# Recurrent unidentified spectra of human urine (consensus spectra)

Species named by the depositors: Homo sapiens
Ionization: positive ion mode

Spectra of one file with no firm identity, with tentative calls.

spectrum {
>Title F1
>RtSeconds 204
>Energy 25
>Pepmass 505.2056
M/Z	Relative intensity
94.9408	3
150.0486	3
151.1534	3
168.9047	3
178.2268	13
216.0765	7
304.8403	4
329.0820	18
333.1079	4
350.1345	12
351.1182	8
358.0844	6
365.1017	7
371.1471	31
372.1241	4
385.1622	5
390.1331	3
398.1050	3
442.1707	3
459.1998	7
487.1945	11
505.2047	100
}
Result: Precursor loses H2O to 487.1945, CH2O2 to 459.1998.

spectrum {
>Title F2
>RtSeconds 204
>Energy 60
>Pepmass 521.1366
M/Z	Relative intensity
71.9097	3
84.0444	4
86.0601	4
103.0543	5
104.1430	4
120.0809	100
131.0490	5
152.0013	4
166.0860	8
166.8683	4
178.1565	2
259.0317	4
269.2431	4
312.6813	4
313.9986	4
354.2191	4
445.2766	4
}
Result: Fragments with one fitting formula: 131.0490 C9H7O+, 120.0809 C8H10N+. Often a marker: 120.0809 (phenylalanine immonium); isomers are possible.

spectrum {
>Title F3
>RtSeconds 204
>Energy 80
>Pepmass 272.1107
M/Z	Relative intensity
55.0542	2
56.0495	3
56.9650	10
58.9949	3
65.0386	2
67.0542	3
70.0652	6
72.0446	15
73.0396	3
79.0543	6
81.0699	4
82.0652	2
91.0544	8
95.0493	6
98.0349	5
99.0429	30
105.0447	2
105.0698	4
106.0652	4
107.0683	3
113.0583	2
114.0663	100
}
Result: Fragments with one fitting formula: 114.0663 C4H8N3O+, 95.0493 C6H7O+, 91.0544 C7H7+, 79.0543 C6H7+, 72.0446 C3H6NO+, 70.0652 C4H8N+.

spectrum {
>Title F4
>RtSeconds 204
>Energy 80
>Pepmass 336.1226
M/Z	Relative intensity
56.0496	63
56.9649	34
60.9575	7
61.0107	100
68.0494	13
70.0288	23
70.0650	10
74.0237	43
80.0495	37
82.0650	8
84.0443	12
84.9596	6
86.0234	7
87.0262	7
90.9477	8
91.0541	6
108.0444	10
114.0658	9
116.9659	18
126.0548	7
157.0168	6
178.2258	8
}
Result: C12H22N3O6S+; most likely C12H21N3O6S as [M+H]+. No structure assigned. This scan alone may not settle the call.
Annotated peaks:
  157.0168: C3H9O5S+
  126.0548: C6H8NO2+
  114.0658: C4H8N3O+
  108.0444: C6H6NO+
  91.0541: C7H7+
  87.0262: C4H7S+
  86.0234: C3H4NO2+
  84.0443: C4H6NO+
  82.0650: C5H8N+
  80.0495: C5H6N+
  74.0237: C2H4NO2+
  70.0650: C4H8N+
  70.0288: C3H4NO+
  68.0494: C4H6N+
  61.0107: C2H5S+
  56.0496: C3H6N+

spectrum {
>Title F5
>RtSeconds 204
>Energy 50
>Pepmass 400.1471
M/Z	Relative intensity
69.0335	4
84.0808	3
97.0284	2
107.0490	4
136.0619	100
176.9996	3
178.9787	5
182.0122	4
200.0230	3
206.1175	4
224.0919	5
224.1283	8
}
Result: C15H22N5O8+; most likely C15H21N5O8 as [M+H]+. No structure assigned. Likely class: Purine nucleosides.
Annotated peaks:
  224.1283: C12H18NO3+
  224.0919: C11H14NO4+
  136.0619: C5H6N5+
Possible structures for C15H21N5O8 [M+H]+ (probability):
  Nc1ncnc2c1ncn2C1OC(COC2OC(CO)C(O)C2O)C(O)C1O 0.34
  Nc1ncnc2c1ncn2C1OC(CO)C(OC2OC(CO)C(O)C2O)C1O 0.18
  Nc1ncnc2c1ncn2C1OC(CO)C(O)C1OC1OC(CO)C(O)C1O 0.11
  Nc1ncnc2c1ncn2C1OC(COC2OCC(O)C(O)C2O)C(O)C1O 0.04
  OCC1OC(Nc2ncnc3c2ncn3C2OC(CO)C(O)C2O)C(O)C1O 0.04
  not listed 0.29

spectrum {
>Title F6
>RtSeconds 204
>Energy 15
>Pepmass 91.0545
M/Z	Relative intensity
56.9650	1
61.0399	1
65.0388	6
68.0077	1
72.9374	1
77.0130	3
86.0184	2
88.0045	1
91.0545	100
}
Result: Best ion formula, uncertain: C7H7+. This spectrum alone may not be enough to confirm it.

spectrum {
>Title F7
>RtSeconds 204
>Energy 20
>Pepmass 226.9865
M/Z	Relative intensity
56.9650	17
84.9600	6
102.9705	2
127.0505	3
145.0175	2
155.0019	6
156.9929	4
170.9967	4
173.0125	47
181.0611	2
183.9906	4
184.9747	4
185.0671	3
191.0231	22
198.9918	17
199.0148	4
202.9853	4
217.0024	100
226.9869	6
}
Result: Reads as metal adduct ion.

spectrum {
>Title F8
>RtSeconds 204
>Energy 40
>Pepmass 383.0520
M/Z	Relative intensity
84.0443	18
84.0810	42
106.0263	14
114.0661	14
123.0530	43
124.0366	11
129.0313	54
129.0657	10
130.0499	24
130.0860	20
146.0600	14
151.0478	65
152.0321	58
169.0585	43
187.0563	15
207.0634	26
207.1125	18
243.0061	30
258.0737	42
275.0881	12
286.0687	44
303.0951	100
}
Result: Best ion formula, uncertain: C13H16N2NaO8S+.
Annotated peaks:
  303.0951: C13H16N2NaO5+ (SO3 lost)
  286.0687: C13H13NNaO5+ (H3NO3S lost)
  275.0881: C10H15N2O7+
  258.0737: C12H13NNaO4+
  207.1125: C11H15N2O2+
  207.0634: C9H12NaO4+
  169.0585: C5H10N2NaO3+
  152.0321: C5H7NNaO3+
  151.0478: C5H8N2NaO2+
  146.0600: C9H8NO+
  130.0860: C6H12NO2+
  130.0499: C5H8NO3+
  129.0657: C5H9N2O2+
  129.0313: C7H6NaO+
  124.0366: C4H7NNaO2+
  123.0530: C4H8N2NaO+
  106.0263: C4H5NNaO+
  84.0810: C5H10N+
  84.0443: C4H6NO+

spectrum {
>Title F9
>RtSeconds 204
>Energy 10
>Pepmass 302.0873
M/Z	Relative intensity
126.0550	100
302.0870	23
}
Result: Best ion formula, uncertain: C12H16NO8+. This scan alone may not settle the call.
Annotated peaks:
  302.0870: precursor
  126.0550: C6H8NO2+

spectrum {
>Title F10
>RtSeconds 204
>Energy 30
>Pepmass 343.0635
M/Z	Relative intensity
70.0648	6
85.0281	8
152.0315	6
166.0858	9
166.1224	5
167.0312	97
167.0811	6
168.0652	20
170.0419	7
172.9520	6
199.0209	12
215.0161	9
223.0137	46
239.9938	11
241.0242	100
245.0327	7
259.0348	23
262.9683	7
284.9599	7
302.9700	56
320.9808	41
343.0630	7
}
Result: Composition C12H16NaO10+; not identified further. This scan alone may not settle the call. Some main peaks are unassigned, so the spectrum may be mixed.

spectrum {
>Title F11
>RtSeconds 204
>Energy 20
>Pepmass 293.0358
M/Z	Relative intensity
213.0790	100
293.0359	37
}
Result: C10H14ClN2O4S+; most likely C10H13ClN2O4S as [M+H]+. No structure assigned. Likely class: Diazinanes. This scan alone may not settle the call.
Annotated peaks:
  293.0359: precursor
  213.0790: C10H14ClN2O+ (SO3 lost)
Possible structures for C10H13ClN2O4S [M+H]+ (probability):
  O=S(=O)(O)Oc1ccc(N2CCNCC2)cc1Cl (in silico) 0.08
  O=S(=O)(O)Oc1cc(N2CCNCC2)ccc1Cl (in silico) 0.03
  not listed 0.89

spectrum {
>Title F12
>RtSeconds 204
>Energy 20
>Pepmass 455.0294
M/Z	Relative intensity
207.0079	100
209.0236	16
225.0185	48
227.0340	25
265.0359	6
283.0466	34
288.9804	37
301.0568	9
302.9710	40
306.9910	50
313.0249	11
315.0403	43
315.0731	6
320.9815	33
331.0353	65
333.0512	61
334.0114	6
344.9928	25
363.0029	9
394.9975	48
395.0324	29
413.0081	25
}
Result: Tentative formulas, best first: C19H11N4O8S+ 0.14.

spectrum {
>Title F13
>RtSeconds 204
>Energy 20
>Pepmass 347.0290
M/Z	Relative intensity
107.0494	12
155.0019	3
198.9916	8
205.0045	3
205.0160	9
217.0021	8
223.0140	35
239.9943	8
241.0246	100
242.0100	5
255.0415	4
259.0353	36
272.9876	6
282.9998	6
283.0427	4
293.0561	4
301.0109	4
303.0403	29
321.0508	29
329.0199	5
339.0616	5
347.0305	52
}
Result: Precursor loses CO2 to 303.0403. Fragments with one fitting formula: 107.0494 C7H7O+.

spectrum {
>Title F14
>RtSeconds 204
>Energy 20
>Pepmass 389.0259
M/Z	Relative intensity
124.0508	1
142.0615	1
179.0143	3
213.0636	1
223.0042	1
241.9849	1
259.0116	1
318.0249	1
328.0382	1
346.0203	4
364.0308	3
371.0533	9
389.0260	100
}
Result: Precursor loses HNCO to 346.0203. Fragments with one fitting formula: 142.0615 C5H8N3O2+, 124.0508 C5H6N3O+.

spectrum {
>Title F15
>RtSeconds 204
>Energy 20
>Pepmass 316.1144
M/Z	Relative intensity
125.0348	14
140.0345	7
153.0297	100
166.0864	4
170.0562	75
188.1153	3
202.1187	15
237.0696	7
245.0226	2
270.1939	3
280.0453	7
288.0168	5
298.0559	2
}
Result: Best ion formula, uncertain: C12H18N3O7+.
Annotated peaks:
  202.1187: C8H16N3O3+
  170.0562: C6H8N3O3+
  153.0297: C6H5N2O3+
  140.0345: C6H6NO3+
  125.0348: C5H5N2O2+
Possible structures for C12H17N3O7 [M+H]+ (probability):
  COC1C(O)C(CO)OC1n1cc(CC(N)=O)c(=O)[nH]c1=O 0.46
  not listed 0.54

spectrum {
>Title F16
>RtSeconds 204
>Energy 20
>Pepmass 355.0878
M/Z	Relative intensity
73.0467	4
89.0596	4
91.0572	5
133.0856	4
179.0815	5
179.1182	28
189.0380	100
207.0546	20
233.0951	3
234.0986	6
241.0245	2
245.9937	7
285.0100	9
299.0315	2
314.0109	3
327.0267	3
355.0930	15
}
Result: Tentative formulas, best first: C16H20ClN2O3S+ 0.08.

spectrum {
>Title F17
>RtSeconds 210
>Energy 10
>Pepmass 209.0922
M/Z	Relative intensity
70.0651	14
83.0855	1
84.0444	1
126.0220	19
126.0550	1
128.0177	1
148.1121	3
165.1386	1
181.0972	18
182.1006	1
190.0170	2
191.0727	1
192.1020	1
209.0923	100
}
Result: Best ion formula, uncertain: C10H13N2O3+.
Annotated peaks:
  209.0923: precursor
  181.0972: C9H13N2O2+ (CO lost)
  126.0550: C6H8NO2+ (C4H5NO lost)
  84.0444: C4H6NO+
  83.0855: C6H11+
  70.0651: C4H8N+

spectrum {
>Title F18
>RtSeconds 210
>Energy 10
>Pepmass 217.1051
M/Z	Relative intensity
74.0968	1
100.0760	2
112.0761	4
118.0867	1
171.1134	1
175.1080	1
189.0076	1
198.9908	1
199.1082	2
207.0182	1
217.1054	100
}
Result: Fragments with one fitting formula: 171.1134 C8H15N2O2+, 112.0761 C6H10NO+, 100.0760 C5H10NO+, 74.0968 C4H12N+.

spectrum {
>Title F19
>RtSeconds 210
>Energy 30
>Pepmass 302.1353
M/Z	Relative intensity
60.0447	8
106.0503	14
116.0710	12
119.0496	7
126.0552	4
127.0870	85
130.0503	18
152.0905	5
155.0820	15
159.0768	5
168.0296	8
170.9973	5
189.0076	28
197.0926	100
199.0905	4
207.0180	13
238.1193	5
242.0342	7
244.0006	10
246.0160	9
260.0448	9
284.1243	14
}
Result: C12H20N3O6+; most likely C12H19N3O6 as [M+H]+. No structure assigned.
Annotated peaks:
  284.1243: C12H18N3O5+ (H2O lost)
  238.1193: C11H16N3O3+ (CH2O2 + H2O lost)
  197.0926: C9H13N2O3+
  168.0296: C7H6NO4+
  159.0768: C6H11N2O3+
  155.0820: C7H11N2O2+
  130.0503: C5H8NO3+
  127.0870: C6H11N2O+
  126.0552: C6H8NO2+
  119.0496: C8H7O+
  116.0710: C5H10NO2+
  106.0503: C3H8NO3+
  60.0447: C2H6NO+

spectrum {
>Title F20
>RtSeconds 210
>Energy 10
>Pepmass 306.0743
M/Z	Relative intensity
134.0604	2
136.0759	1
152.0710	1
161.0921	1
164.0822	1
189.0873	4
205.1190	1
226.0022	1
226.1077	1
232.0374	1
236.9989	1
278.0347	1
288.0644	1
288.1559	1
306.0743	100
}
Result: Best ion formula, uncertain: C13H17KNO5+. This ion alone may not settle the call.

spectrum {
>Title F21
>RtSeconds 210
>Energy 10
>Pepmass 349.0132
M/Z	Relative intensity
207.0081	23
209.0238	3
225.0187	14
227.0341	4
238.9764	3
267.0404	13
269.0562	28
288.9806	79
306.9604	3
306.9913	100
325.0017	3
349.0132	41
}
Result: Precursor loses SO3 to 269.0562. Tentative formulas, best first: C14H9N2O7S+ 0.72. Under C14H9N2O7S+: fragments: 306.9913 C13H7O7S+, 269.0562 C14H9N2O4+.

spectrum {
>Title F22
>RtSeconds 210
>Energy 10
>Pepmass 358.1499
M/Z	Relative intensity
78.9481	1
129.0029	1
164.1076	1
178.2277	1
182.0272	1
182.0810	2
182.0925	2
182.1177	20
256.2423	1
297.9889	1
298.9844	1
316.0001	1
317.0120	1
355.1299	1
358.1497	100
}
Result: C16H24NO8+; most likely C16H23NO8 as [M+H]+. No structure assigned. Likely class: Organooxygen compounds. This scan alone may not settle the call.
Annotated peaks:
  358.1497: precursor
  182.1177: C10H16NO2+
  182.0810: C9H12NO3+
  164.1076: C10H14NO+
